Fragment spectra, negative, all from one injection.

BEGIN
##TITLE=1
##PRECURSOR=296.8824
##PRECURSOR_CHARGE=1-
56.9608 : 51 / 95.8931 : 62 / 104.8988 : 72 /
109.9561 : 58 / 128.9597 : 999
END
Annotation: Reads as inorganic or metal-containing ion. (p = 0.65). Retention 7.1 min. Collision energy 57.

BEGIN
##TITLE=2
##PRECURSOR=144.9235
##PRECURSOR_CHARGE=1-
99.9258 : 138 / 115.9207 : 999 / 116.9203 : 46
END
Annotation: Reads as inorganic or metal-containing ion. (p = 0.80). Retention 7.0 min. Collision energy 57.

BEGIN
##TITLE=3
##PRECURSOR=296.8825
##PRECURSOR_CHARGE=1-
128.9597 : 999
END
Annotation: Reads as inorganic or metal-containing ion. (p = 0.65). Retention 7.0 min. Collision energy 57.

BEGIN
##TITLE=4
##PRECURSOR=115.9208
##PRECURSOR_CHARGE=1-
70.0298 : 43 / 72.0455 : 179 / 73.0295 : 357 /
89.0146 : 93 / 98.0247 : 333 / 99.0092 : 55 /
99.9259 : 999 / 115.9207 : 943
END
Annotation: No confident formula. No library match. Retention 7.0 min. Collision energy 57.

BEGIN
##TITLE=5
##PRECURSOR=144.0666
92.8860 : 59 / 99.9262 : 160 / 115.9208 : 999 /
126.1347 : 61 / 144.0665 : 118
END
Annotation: Tentative composition C6H10NO3-. This scan alone may not settle the call. Much of the strong signal is not assigned to this ion. Retention 7.0 min. Collision energy 57.

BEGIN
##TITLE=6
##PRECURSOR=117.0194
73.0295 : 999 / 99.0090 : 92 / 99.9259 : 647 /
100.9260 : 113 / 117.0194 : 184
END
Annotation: [M-H]- of C4H6O4, probably Succinic acid, O=C(O)CCC(=O)O. (p = 0.75). Retention 7.0 min. Collision energy 57.
Candidates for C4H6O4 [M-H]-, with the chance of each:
0.75 Succinic acid, O=C(O)CCC(=O)O
0.25 none of these
Assigned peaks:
m/z 73.0295 C3H5O2- (loss of CO2)
m/z 99.0090 C4H3O3- (loss of H2O)
m/z 117.0194 C4H5O4- (precursor)

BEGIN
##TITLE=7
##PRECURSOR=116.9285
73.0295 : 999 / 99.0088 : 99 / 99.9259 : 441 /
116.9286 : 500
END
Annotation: No confident formula. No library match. The spectrum may be mixed. Retention 6.9 min. Collision energy 57.

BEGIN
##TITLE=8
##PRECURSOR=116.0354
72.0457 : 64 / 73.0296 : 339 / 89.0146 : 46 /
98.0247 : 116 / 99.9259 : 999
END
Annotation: Ion formula C4H6NO3-; adduct and structure open. Much of the strong signal is not assigned to this ion. The spectrum may be mixed. Retention 7.0 min. Collision energy 57.

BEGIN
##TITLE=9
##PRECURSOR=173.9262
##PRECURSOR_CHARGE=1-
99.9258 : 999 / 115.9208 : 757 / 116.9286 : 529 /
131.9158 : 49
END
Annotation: Reads as metal adduct ion. (p = 0.86). Retention 7.1 min. Collision energy 57.

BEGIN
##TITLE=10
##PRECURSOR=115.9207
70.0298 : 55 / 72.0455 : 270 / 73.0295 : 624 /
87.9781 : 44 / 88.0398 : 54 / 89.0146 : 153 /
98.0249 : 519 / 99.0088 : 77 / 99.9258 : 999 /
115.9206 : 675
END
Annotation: No confident formula. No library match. The spectrum may be mixed. Retention 6.9 min. Collision energy 57.

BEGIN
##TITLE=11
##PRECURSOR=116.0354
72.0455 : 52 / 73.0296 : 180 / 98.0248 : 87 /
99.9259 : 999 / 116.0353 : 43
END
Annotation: Ion formula C4H6NO3-; adduct and structure open. Much of the strong signal is not assigned to this ion. The spectrum may be mixed. Retention 7.1 min. Collision energy 57.

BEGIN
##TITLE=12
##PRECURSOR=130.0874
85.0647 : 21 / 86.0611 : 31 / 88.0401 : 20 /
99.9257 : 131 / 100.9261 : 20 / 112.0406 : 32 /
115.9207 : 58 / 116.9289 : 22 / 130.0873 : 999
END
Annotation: C6H12NO2-; most likely C6H13NO2 as [M-H]-. No structure assigned. Retention 7.1 min. Collision energy 57.

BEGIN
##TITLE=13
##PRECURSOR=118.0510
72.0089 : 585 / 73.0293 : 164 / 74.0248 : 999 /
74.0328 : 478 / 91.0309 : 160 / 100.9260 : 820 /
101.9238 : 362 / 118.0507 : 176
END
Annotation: Neutral losses: CH3NO to 73.0293, C2H6O to 72.0089. No confident formula. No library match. Retention 7.0 min. Collision energy 57.

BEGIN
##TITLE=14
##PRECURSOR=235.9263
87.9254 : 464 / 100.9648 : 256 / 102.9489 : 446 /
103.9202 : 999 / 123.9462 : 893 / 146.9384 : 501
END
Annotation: Reads as inorganic or metal-containing ion. (p = 0.80). Retention 7.0 min. Collision energy 57.

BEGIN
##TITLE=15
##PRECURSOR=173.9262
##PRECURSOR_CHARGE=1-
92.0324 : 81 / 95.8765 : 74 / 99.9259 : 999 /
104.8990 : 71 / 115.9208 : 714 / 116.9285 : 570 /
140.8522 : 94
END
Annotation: Reads as metal adduct ion. (p = 0.86). Retention 7.0 min. Collision energy 57.

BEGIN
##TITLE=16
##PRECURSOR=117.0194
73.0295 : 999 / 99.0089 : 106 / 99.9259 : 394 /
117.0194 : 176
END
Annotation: [M-H]- of C4H6O4, probably Succinic acid, O=C(O)CCC(=O)O. (p = 0.75). Retention 6.9 min. Collision energy 57.
Candidates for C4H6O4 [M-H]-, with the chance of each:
0.75 Succinic acid, O=C(O)CCC(=O)O
0.25 none of these
Assigned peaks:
m/z 73.0295 C3H5O2- (loss of CO2)
m/z 99.0089 C4H3O3- (loss of H2O)
m/z 117.0194 C4H5O4- (precursor)

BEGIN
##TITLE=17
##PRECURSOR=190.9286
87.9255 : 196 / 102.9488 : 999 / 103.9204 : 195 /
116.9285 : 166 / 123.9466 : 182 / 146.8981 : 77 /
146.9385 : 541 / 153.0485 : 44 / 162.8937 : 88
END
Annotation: Reads as inorganic or metal-containing ion. (p = 0.80). Retention 7.1 min. Collision energy 57.

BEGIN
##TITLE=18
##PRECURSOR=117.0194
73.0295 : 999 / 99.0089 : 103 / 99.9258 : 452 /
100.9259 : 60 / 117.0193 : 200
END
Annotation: [M-H]- of C4H6O4, probably Succinic acid, O=C(O)CCC(=O)O. (p = 0.75). Retention 7.0 min. Collision energy 57.
Candidates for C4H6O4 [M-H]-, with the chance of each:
0.75 Succinic acid, O=C(O)CCC(=O)O
0.25 none of these
Assigned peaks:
m/z 73.0295 C3H5O2- (loss of CO2)
m/z 99.0089 C4H3O3- (loss of H2O)
m/z 117.0193 C4H5O4- (precursor)

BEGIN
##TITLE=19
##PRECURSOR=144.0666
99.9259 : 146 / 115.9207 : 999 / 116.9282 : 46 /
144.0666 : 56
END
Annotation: Tentative composition C6H10NO3-. This scan alone may not settle the call. Much of the strong signal is not assigned to this ion. Retention 7.1 min. Collision energy 57.

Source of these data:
Organism listed for the study: Eggerthella lenta
Acquired on: Thermo Q Exactive HF hybrid Orbitrap
This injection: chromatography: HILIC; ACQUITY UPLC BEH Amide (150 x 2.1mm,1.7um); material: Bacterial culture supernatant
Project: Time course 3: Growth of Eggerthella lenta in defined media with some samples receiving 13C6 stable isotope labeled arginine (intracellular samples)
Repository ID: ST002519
